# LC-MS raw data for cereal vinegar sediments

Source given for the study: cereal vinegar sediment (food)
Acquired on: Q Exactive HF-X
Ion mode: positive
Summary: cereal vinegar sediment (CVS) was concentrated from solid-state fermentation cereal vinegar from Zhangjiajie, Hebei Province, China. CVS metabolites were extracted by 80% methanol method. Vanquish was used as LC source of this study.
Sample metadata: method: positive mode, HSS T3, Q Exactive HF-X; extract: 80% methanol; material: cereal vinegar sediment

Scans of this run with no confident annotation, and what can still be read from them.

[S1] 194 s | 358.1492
Big peaks, above 20% of base peak:
226.0839 [C11H14O5+•] 358.1526 [precursor]
Mid-size peaks, 5-20%:
70.0660 [C4H8N+] 84.0451 [C4H6NO+] 85.0291 [C4H5O2+] 86.0607 [C4H8NO+] 97.0292 [C5H5O2+] 137.0600 [C8H9O2+] 196.0968 [C10H14NO3+] 340.1432
Small peaks, below 5%:
121.0288 [C7H5O2+] 130.0507 [C5H8NO3+] 253.0722 [C12H13O6+] 322.1319
-> Composition C16H24NO8+; not identified further. A better scan would help confirm this. Confidence 0.92.

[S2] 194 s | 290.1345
Big peaks, above 20% of base peak:
129.1027 [C6H13N2O+] 130.0868 [C6H12NO2+] 290.1344 [precursor]
Mid-size peaks, 5-20%:
72.0816 [C4H10N+] 84.0452 [C4H6NO+] 97.0292 [C5H5O2+] 128.0713 [C6H10NO2+] 146.0928 [C5H12N3O2+] 158.0453 [C6H8NO4+] 194.0816 [C10H12NO3+ (CH8N2O3 lost)] 244.1181 246.1129 259.0843 272.1169
-> Ion formula probably C11H20N3O6+. Confidence 0.53.

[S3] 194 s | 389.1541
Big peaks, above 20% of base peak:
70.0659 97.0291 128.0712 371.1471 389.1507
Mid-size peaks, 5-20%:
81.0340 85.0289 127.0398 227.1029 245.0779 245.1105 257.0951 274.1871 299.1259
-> Neutral losses: C6H10O5 to 227.1029. Formula candidates: C16H25N2O9+ 0.73. If right, neutral C16H24N2O9, [M+H]+. Assuming C16H25N2O9+: fragment formulas: 371.1471 C16H23N2O8+, 299.1259 C13H19N2O6+, 245.0779 C9H13N2O6+, 227.1029 C10H15N2O4+, 128.0712 C6H10NO2+, 127.0398 C6H7O3+, 97.0291 C5H5O2+, 85.0289 C4H5O2+, 81.0340 C5H5O+, 70.0659 C4H8N+.

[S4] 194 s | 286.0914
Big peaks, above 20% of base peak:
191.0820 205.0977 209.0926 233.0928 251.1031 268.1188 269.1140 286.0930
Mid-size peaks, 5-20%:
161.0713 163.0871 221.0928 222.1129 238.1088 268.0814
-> Likely calcium adduct ion: CaC7H19N4O4Na+. Confidence 0.52.

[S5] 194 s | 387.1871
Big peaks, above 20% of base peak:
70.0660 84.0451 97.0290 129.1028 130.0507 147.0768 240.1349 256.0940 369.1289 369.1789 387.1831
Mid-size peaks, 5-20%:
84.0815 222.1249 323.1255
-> Neutral losses: H2O to 369.1789. Low-mass fragments fit 147.0768 C5H11N2O3+, 130.0507 C5H8NO3+, 129.1028 C6H13N2O+, 97.0290 C5H5O2+, 84.0815 C5H10N+, 84.0451 C4H6NO+, 70.0660 C4H8N+.

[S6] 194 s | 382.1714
Big peaks, above 20% of base peak:
73.0294 [C3H5O2+] 85.0292 [C4H5O2+] 97.0289 [C5H5O2+] 214.1074 [C10H16NO4+] 232.1189 [C10H18NO5+] 364.1601 382.1706 [precursor]
Mid-size peaks, 5-20%:
70.0659 [C4H8N+] 81.0342 [C5H5O+] 109.0290 [C6H5O2+] 127.0398 [C6H7O3+] 186.1126 [C9H16NO3+] 250.0939 [C9H16NO7+] 346.1490
-> Ion formula probably C15H28NO10+. A better scan would help confirm this. Confidence 0.83.

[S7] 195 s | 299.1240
Big peaks, above 20% of base peak:
137.0465 281.1149 [C13H17N2O5+ (H2O lost)] 299.1254 [precursor]
Mid-size peaks, 5-20%:
69.0342 [C4H5O+] 70.0659 [C4H8N+] 85.0290 [C4H5O2+] 97.0292 [C5H5O2+] 110.0719 127.0397 [C6H7O3+] 182.0952 [C10H14O3+•] 209.0935 [C10H13N2O3+ (C3H6O3 lost)] 235.0701 269.0149 282.0979 [C13H16NO6+ (NH3 lost)]
-> Ion formula probably C13H19N2O6+. Another ion of the same compound would help confirm this. Confidence 0.89.

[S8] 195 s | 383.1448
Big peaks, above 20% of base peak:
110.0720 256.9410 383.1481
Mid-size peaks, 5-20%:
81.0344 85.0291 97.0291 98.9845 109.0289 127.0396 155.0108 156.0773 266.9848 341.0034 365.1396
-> Low-mass fragments fit 156.0773 C6H10N3O2+, 127.0396 C6H7O3+, 110.0720 C5H8N3+, 109.0289 C6H5O2+, 97.0291 C5H5O2+, 85.0291 C4H5O2+, 81.0344 C5H5O+.
